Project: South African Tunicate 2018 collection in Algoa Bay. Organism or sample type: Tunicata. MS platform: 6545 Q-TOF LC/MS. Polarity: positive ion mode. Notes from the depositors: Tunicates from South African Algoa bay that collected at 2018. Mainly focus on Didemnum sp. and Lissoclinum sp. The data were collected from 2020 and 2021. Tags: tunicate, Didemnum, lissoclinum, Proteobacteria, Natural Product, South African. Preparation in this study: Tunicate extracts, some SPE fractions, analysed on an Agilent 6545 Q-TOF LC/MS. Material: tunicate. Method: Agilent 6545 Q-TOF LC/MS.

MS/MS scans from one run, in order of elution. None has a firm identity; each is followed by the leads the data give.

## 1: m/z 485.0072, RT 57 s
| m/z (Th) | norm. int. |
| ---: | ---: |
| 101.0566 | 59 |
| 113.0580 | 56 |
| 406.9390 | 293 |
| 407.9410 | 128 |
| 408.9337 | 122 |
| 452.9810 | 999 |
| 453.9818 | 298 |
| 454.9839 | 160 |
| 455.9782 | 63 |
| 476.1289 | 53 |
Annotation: Likely inorganic or metal-containing ion.

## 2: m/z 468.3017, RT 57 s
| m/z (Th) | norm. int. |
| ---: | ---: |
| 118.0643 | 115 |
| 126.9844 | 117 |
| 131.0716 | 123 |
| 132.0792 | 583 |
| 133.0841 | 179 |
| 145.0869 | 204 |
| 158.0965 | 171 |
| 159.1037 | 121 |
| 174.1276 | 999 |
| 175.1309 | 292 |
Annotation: Low-mass fragments fit 174.1276 C12H16N+, 118.0643 C8H8N+.

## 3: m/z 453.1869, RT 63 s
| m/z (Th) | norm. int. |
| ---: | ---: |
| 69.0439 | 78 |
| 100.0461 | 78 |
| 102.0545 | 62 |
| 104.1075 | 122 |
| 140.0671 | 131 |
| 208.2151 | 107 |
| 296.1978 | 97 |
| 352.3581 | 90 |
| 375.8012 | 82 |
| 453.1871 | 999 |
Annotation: Low-mass fragments fit 102.0545 C4H8NO2+, 69.0439 C3H5N2+.

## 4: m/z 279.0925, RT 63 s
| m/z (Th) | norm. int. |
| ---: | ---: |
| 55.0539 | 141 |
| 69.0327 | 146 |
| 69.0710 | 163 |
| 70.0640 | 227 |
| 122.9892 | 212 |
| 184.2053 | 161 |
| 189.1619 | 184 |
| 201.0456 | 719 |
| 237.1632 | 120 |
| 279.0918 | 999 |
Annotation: Losses from the precursor: C6H6 to 201.0456. Low-mass fragments fit 70.0640 C4H8N+, 55.0539 C4H7+. Often a marker: 70.0640 (proline immonium); isomers are possible. Tentative formulas, best first: C10H20N2O3PS+ 0.14.

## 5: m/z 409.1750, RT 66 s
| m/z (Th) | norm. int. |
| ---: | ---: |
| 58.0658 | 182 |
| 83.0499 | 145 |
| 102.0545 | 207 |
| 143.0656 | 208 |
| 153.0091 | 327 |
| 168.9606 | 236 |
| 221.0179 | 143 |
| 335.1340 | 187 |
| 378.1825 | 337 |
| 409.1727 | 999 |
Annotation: Ion formula probably C23H25N2O5+. A better scan would help confirm this.

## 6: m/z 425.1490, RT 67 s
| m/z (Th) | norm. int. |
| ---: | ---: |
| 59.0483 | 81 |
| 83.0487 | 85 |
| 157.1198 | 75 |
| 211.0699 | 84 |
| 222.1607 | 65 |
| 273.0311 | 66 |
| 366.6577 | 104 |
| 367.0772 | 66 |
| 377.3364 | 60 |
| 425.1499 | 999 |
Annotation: Low-mass fragments fit 83.0487 C5H7O+, 59.0483 C3H7O+.

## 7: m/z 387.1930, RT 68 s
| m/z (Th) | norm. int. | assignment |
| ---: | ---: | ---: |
| 72.0795 | 49 |  |
| 83.0479 | 50 | C5H7O+ |
| 89.0588 | 41 | C4H9O2+ |
| 175.0153 | 344 | C6H8O4P+ |
| 177.1135 | 40 |  |
| 231.0761 | 153 | C10H16O4P+ (C9H16O2 lost) |
| 275.0666 | 218 | C11H16O6P+ (C8H16 lost) |
| 331.1300 | 999 | C15H24O6P+ (C4H8 lost) |
| 332.1330 | 175 |  |
| 387.1910 | 105 | precursor |
Annotation: Ion formula probably C19H32O6P+. A better scan would help confirm this.
Candidates for C19H31O6P [M+H]+, with the chance of each: CC(C)(C)c1ccc(OP2(=O)OCC(CO)(CO)CO2)c(C(C)(C)C)c1 (in silico): 0.11; none of these: 0.89

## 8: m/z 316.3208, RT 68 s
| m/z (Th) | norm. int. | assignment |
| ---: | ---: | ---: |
| 57.0701 | 121 | C4H9+ |
| 58.0731 | 34 |  |
| 88.0208 | 371 |  |
| 88.0749 | 98 | C4H10NO+ |
| 106.0863 | 293 | C4H12NO2+ |
| 107.0880 | 55 |  |
| 133.0982 | 34 |  |
| 188.1153 | 35 |  |
| 271.2070 | 77 |  |
| 316.3200 | 999 | precursor |
Annotation: Ion C19H42NO2+, likely [M+H]+ of C19H41NO2; structure open.
Candidates, with the chance of each: 2-[2-hydroxyethyl(pentadecyl)amino]ethanol, CCCCCCCCCCCCCCCN(CCO)CCO as [M+H]+: 0.20; Methyl stearate, CCCCCCCCCCCCCCCCCC(=O)OC as [M+NH4]+: 0.11; FA 19:0, CCCCCCCCCCCCCCCCCCC(=O)O as [M+NH4]+: 0.09; none of these: 0.60

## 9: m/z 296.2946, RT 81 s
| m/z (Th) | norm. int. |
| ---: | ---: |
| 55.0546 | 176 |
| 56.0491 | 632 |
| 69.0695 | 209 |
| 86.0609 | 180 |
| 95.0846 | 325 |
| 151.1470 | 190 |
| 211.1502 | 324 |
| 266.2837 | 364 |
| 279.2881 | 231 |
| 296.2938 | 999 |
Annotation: The ion is C19H38NO+.

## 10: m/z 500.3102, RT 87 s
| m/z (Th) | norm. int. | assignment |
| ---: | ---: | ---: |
| 86.0965 | 431 | C5H12N+ |
| 87.0436 | 71 | C4H7O2+ |
| 104.1060 | 999 | C5H14NO+ |
| 105.1083 | 93 |  |
| 124.0735 | 66 | C5H11NNaO+ |
| 146.9795 | 121 |  |
| 151.9885 | 48 |  |
| 176.9912 | 68 | C3H7NaO5P+ |
| 359.9914 | 81 |  |
| 441.2353 | 82 | C21H39NaO6P+ (C3H9N lost) |
Annotation: Tentatively the lipid LPC O-16:2 (C24H48NO6P, [M+Na]+).

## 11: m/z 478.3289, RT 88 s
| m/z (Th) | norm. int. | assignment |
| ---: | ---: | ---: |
| 60.0810 | 193 | C3H10N+ |
| 81.0713 | 88 |  |
| 86.0964 | 546 | C5H12N+ |
| 104.1064 | 999 | C5H14NO+ |
| 105.1100 | 59 |  |
| 124.9997 | 448 | C2H6O4P+ |
| 134.0962 | 91 | C9H12N+ |
| 166.0605 | 71 |  |
| 174.1272 | 345 | C12H16N+ |
| 184.0727 | 379 | C5H15NO4P+ |
Annotation: Probably LPC O-16:2, C24H48NO6P, as [M+H]+.

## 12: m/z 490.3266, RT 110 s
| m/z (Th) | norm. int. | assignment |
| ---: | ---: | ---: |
| 86.0962 | 150 | C5H12N+ |
| 104.1064 | 760 | C5H14NO+ |
| 105.1103 | 82 |  |
| 146.9816 | 26 |  |
| 431.2528 | 999 | C20H41NaO6P+ (C3H9N lost) |
| 432.2564 | 189 |  |
| 433.2607 | 36 |  |
| 490.3267 | 363 | precursor |
Annotation: Probably LPC O-15:0, C23H50NO6P, as [M+Na]+.

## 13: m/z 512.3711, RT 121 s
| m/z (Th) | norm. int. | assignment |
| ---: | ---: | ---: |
| 86.0964 | 59 | C5H12N+ |
| 104.1066 | 999 | C5H14NO+ |
| 105.1098 | 84 |  |
| 124.9987 | 22 |  |
| 184.0725 | 79 | C5H15NO4P+ |
| 512.3701 | 736 | precursor |
Annotation: Ion formula probably C25H55NO7P+.

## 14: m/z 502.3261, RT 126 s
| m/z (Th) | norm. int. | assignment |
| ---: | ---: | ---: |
| 86.0960 | 165 | C5H12N+ |
| 87.0992 | 42 |  |
| 89.0599 | 29 |  |
| 104.1061 | 947 | C5H14NO+ |
| 105.1102 | 59 |  |
| 174.1267 | 98 | C12H16N+ |
| 443.2524 | 999 | C21H41NaO6P+ (C3H9N lost) |
| 444.2581 | 268 |  |
| 445.2585 | 34 |  |
| 502.3263 | 464 | precursor |
Annotation: Ion C24H50NNaO6P+, likely [M+Na]+ of C24H50NO6P; structure open.

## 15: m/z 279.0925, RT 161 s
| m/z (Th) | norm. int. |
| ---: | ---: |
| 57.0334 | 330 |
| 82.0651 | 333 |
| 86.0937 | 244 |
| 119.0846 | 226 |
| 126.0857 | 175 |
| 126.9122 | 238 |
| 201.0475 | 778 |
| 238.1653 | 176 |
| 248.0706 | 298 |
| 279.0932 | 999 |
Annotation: Ion formula probably C18H16OP+.

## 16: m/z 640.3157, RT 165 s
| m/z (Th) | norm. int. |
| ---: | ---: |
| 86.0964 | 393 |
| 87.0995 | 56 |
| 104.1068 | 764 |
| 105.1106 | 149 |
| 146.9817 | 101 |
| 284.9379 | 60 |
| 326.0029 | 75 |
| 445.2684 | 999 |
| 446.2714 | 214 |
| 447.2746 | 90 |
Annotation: Low-mass fragments fit 104.1068 C5H14NO+, 86.0964 C5H12N+. Often a marker: 104.1068 (choline); isomers are possible.

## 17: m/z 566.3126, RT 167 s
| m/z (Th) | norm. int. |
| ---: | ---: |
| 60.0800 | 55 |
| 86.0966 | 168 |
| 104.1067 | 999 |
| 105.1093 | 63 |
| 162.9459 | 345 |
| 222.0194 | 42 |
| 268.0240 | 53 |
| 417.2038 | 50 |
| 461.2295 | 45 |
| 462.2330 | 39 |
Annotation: Low-mass fragments fit 104.1067 C5H14NO+, 86.0966 C5H12N+, 60.0800 C3H10N+. Often a marker: 104.1067 (choline); isomers are possible. Tentative formulas, best first: C28H49NNaO7S+ 0.17.

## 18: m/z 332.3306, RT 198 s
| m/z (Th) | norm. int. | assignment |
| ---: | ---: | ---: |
| 58.0653 | 59 | C3H8N+ |
| 91.0537 | 294 | C7H7+ |
| 161.0930 | 49 |  |
| 187.1123 | 59 |  |
| 240.2684 | 265 | C16H34N+ (C7H8 lost) |
| 243.2080 | 42 |  |
| 271.2059 | 45 |  |
| 291.1626 | 56 |  |
| 297.8155 | 44 |  |
| 332.3308 | 999 | precursor |
Annotation: Tentatively Benzyl-dimethyl-tetradecylammonium, CCCCCCCCCCCCCC[N+](C)(C)Cc1ccccc1 or a related isomer (C23H42N, [M]+).
Candidates for C23H42N [M]+, with the chance of each: Benzyl-dimethyl-tetradecylammonium, CCCCCCCCCCCCCC[N+](C)(C)Cc1ccccc1: 0.57; none of these: 0.43

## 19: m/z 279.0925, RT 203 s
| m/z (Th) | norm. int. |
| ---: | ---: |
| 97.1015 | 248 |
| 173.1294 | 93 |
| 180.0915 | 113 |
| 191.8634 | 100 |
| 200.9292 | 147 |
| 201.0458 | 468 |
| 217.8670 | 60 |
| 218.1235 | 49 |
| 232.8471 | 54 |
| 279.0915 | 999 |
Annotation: Likely Triphenylphosphine oxide, O=P(c1ccccc1)(c1ccccc1)c1ccccc1 (C18H15OP, [M+H]+).

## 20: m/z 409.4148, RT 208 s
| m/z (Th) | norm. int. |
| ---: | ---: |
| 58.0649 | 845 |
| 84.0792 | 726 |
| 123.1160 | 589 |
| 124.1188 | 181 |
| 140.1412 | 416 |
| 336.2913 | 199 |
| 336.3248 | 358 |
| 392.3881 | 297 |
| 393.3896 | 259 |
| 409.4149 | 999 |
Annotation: Ion C26H53N2O+, likely [M+H]+ of C26H52N2O; structure open.

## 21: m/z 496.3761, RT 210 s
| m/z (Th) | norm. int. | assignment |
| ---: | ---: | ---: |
| 57.0702 | 46 | C4H9+ |
| 60.0809 | 136 | C3H10N+ |
| 71.0855 | 41 | C5H11+ |
| 86.0963 | 366 | C5H12N+ |
| 87.0986 | 25 |  |
| 104.1066 | 999 | C5H14NO+ |
| 105.1089 | 57 |  |
| 124.9993 | 185 | C2H6O4P+ |
| 166.0617 | 105 | C5H13NO3P+ |
| 184.0733 | 297 | C5H15NO4P+ |
Annotation: Tentatively the lipid LPC O-17:0 (C25H54NO6P, [M+H]+).

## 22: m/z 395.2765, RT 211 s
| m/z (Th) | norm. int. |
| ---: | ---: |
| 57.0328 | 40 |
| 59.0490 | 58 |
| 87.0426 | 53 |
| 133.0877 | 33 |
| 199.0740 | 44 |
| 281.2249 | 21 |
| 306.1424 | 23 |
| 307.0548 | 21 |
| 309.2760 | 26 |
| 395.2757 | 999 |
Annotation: Losses from the precursor: C3H2O3 to 309.2760. Low-mass fragments fit 59.0490 C3H7O+, 57.0328 C3H5O+.

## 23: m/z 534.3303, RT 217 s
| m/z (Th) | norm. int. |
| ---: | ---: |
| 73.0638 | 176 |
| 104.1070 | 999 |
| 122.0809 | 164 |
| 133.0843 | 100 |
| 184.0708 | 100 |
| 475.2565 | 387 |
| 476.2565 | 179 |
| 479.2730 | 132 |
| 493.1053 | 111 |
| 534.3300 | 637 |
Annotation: Losses from the precursor: C3H9N to 475.2565. Low-mass fragments fit 122.0809 C4H12NO3+, 104.1070 C5H14NO+. Often a marker: 104.1070 (choline); isomers are possible.

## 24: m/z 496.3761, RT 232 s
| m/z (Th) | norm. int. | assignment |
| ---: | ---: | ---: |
| 57.0705 | 45 | C4H9+ |
| 60.0809 | 120 | C3H10N+ |
| 71.0850 | 44 | C5H11+ |
| 86.0959 | 339 | C5H12N+ |
| 104.1066 | 999 | C5H14NO+ |
| 105.1103 | 91 |  |
| 124.9994 | 134 | C2H6O4P+ |
| 166.0626 | 99 | C5H13NO3P+ |
| 184.0735 | 245 |  |
| 185.0751 | 54 |  |
Annotation: Tentatively the lipid LPC O-17:0 (C25H54NO6P, [M+H]+).

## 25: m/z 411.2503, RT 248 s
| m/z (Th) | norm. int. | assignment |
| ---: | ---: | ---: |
| 119.0849 | 999 | C9H11+ |
| 124.0847 | 111 |  |
| 133.0634 | 187 | C9H9O+ |
| 133.0871 | 185 |  |
| 168.9628 | 119 |  |
| 317.8357 | 95 |  |
| 326.1562 | 135 |  |
| 338.2020 | 112 |  |
| 350.1662 | 93 |  |
| 368.7979 | 169 |  |
Annotation: Ion formula probably C24H36NaO4+. A better scan would help confirm this.

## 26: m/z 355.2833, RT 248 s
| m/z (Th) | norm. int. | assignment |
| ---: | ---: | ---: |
| 55.0545 | 310 | C4H7+ |
| 57.0325 | 392 | C3H5O+ |
| 57.0704 | 999 | C4H9+ |
| 69.0711 | 320 |  |
| 73.0272 | 471 | C3H5O2+ |
| 73.0456 | 306 |  |
| 81.0704 | 428 | C6H9+ |
| 88.0741 | 351 |  |
| 91.0544 | 329 | C7H7+ |
| 95.0852 | 454 | C7H11+ |
Annotation: Tentatively the lipid MG 18:2 (C21H38O4, [M+H]+).

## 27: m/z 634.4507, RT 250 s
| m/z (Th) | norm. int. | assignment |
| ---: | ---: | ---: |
| 71.0855 | 284 | C5H11+ |
| 89.0593 | 365 | C4H9O2+ |
| 103.0372 | 275 |  |
| 130.9369 | 155 |  |
| 133.0852 | 999 | C6H13O3+ |
| 165.0893 | 115 | C10H13O2+ |
| 291.2269 | 346 |  |
| 617.4277 | 525 |  |
| 618.4232 | 123 |  |
| 634.4507 | 262 | precursor |
Annotation: Likely Nonoxynol-9, CCCCCCCCCc1ccc(OCCOCCOCCOCCOCCOCCOCCOCCOCCO)cc1 or a close isomer (C33H60O10, [M+NH4]+). A better scan would help confirm this.

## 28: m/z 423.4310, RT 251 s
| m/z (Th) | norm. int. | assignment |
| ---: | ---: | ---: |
| 58.0647 | 759 | C3H8N+ |
| 84.0806 | 825 | C5H10N+ |
| 85.0855 | 80 |  |
| 123.1161 | 511 | C9H15+ |
| 124.1203 | 133 |  |
| 140.1427 | 107 | C9H18N+ |
| 284.2919 | 118 |  |
| 350.3405 | 220 | C23H44NO+ (C4H11N lost) |
| 406.4034 | 196 | C27H52NO+ (NH3 lost) |
| 423.4296 | 999 | precursor |
Annotation: Likely N-(2,2,6,6-tetramethylpiperidin-4-yl)octadecanamide, CCCCCCCCCCCCCCCCCC(=O)NC1CC(C)(C)NC(C)(C)C1 or a close isomer (C27H54N2O, [M+H]+). Class: Fatty Acyls.
Candidates for C27H54N2O [M+H]+, with the chance of each: N-(2,2,6,6-tetramethylpiperidin-4-yl)octadecanamide, CCCCCCCCCCCCCCCCCC(=O)NC1CC(C)(C)NC(C)(C)C1: 0.75; none of these: 0.25

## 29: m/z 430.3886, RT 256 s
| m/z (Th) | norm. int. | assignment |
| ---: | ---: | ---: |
| 57.0700 | 57 | C4H9+ |
| 89.0588 | 47 |  |
| 99.1174 | 37 |  |
| 133.0841 | 47 |  |
| 311.2938 | 999 | C20H39O2+ (C5H13NO2 lost) |
| 312.2970 | 337 |  |
| 313.1980 | 27 |  |
| 313.2979 | 73 |  |
| 387.1846 | 23 |  |
| 430.3880 | 406 | precursor |
Annotation: Ion formula probably C25H52NO4+. A better scan would help confirm this.

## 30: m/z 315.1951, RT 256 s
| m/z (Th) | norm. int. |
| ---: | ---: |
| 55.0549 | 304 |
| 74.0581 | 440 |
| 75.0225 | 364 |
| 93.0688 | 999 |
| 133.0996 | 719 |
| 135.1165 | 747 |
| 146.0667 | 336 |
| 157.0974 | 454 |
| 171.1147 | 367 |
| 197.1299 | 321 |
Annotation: The ion is C20H27O3+.

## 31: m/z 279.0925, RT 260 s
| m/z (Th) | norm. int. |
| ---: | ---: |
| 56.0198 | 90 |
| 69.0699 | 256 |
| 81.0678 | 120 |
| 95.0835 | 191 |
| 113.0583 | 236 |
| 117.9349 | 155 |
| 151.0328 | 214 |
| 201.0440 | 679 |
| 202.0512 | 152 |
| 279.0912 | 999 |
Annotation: The ion is C18H16OP+. A better scan would help confirm this. Some main peaks are unassigned, so the spectrum may be mixed.

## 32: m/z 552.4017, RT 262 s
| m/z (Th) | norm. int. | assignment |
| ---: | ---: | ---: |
| 86.0964 | 61 | C5H12N+ |
| 89.0591 | 109 |  |
| 99.1174 | 37 |  |
| 133.0850 | 51 |  |
| 141.1131 | 34 |  |
| 184.0727 | 999 | C5H15NO4P+ |
| 185.0775 | 126 |  |
| 371.2268 | 60 |  |
| 511.2243 | 38 |  |
| 552.3992 | 166 | precursor |
Annotation: Probably LPC 20:0 or its isomer PC O-20:0, C28H58NO7P, as [M+H]+.

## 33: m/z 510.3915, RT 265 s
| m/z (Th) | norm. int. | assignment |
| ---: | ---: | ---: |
| 60.0809 | 49 | C3H10N+ |
| 86.0985 | 49 |  |
| 89.0592 | 260 |  |
| 104.1065 | 999 | C5H14NO+ |
| 105.1093 | 47 |  |
| 133.0843 | 180 |  |
| 174.1264 | 100 | C12H16N+ |
| 184.0719 | 96 | C5H15NO4P+ |
| 327.2010 | 83 |  |
| 510.3903 | 543 | precursor |
Annotation: Ion C26H57NO6P+, likely [M+H]+ of C26H56NO6P; structure open.

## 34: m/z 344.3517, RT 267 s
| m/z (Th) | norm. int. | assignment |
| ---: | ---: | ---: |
| 57.0702 | 131 | C4H9+ |
| 58.0648 | 106 | C3H8N+ |
| 74.0595 | 999 | C3H8NO+ |
| 85.0994 | 327 |  |
| 89.0602 | 101 |  |
| 90.0623 | 111 |  |
| 121.0652 | 118 |  |
| 222.1828 | 129 |  |
| 285.1505 | 107 |  |
| 344.3510 | 131 | precursor |
Annotation: Ion formula probably C21H46NO2+.
